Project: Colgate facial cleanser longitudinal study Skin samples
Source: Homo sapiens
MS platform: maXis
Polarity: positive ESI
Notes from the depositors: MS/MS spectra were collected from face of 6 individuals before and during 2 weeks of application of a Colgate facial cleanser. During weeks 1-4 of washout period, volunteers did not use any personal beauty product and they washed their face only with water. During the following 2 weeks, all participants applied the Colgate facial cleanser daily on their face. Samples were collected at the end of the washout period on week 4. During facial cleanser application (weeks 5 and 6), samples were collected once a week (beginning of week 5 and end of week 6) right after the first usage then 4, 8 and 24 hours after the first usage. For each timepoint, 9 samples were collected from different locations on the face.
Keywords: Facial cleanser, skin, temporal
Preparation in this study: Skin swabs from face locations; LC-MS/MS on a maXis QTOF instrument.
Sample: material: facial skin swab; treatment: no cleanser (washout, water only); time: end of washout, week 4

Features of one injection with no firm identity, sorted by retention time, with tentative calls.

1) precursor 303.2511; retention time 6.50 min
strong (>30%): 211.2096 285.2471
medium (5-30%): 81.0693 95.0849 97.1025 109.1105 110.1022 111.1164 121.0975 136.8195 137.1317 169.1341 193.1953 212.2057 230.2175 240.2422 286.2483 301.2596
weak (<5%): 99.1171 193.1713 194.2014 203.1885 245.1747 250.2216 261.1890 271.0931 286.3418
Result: Ion formula C17H35O4+; adduct and structure open. A better scan would help confirm this. Some main peaks are unassigned, so the spectrum may be mixed.

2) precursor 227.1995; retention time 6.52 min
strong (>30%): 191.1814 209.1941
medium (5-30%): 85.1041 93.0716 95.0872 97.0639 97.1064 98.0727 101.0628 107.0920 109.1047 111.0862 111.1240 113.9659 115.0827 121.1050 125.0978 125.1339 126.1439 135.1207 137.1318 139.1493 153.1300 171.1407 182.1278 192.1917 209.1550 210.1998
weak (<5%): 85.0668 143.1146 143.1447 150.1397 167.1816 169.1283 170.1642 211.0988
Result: Likely formula C14H26O2 ([M+H]+, ion C14H27O2+). Some main peaks are unassigned, so the spectrum may be mixed.

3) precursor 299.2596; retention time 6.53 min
strong (>30%): 263.2329 281.2450 [C18H33O2+]
medium (5-30%): 83.0830 95.0843 [C7H11+] 97.0997 [C7H13+] 109.0986 111.1160 [C8H15+] 125.1296 139.1476 [C10H19+] 153.1301 161.1288 163.1446 167.1416 [C11H19O+] 175.1439 179.1411 181.1574 [C12H21O+] 225.1852 [C14H25O2+] 233.2220 234.2256 245.2245 [C18H29+] 264.2328 279.2299 282.2464 297.2375
weak (<5%): 93.0718 98.1019 123.1191 151.1145 165.1256 165.1615 183.1343 189.1618 197.1569 207.1732 251.2380 [C17H31O+] 257.2458 [C16H33O2+]
Result: Ion formula C18H35O3+; adduct and structure open.

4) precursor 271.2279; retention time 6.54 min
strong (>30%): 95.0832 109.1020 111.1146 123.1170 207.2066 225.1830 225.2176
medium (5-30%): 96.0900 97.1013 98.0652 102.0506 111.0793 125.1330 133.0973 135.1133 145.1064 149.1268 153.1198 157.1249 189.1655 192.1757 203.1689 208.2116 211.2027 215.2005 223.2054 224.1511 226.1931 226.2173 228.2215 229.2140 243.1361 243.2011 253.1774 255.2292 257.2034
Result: Ion formula C16H31O3+; adduct and structure open. A better scan would help confirm this. Some main peaks are unassigned, so the spectrum may be mixed.

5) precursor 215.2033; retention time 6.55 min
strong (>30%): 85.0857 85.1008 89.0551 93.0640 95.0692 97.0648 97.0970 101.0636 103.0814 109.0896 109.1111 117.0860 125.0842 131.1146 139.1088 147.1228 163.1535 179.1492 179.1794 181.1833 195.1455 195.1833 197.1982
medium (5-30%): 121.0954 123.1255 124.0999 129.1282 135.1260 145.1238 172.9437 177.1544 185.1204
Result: By mass alone: 129.1282 C8H17O+.

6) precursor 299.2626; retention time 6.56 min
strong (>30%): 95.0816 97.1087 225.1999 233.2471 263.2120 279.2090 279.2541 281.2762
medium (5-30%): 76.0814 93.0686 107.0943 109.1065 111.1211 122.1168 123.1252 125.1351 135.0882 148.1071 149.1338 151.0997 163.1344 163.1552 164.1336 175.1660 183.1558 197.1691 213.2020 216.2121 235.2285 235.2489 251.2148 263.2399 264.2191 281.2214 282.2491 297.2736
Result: Neutral losses: 2 H2O to 263.2399.

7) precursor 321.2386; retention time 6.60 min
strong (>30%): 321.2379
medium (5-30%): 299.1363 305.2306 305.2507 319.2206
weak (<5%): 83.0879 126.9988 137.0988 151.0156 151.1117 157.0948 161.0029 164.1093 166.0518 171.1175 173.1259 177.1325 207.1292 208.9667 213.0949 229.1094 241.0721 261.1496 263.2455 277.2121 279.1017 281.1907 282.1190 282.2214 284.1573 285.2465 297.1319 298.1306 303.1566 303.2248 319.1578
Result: Tentative composition C18H34NaO3+. A better scan would help confirm this.

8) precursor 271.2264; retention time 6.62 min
strong (>30%): 191.1783 [C14H23+] 209.1882 [C14H25O+] 271.2263 [C16H31O3+ precursor]
medium (5-30%): 95.0843 [C7H11+] 97.0657 [C6H9O+] 109.0983 121.1013 [C9H13+] 135.1131 192.1780 193.1903 209.1566 210.1915 211.2080 243.1932 [C14H27O3+] 253.2148 [C16H29O2+] 254.2216 257.2128
weak (<5%): 93.0694 [C7H9+] 97.1004 [C7H13+] 98.1053 111.0827 121.0816 123.1170 [C9H15+] 125.1263 126.1282 129.0958 147.1232 150.1321 166.1476 167.1341 187.1656 205.1960 212.1967 229.2124 244.1971 255.2346
Result: Tentative composition C16H31O3+.
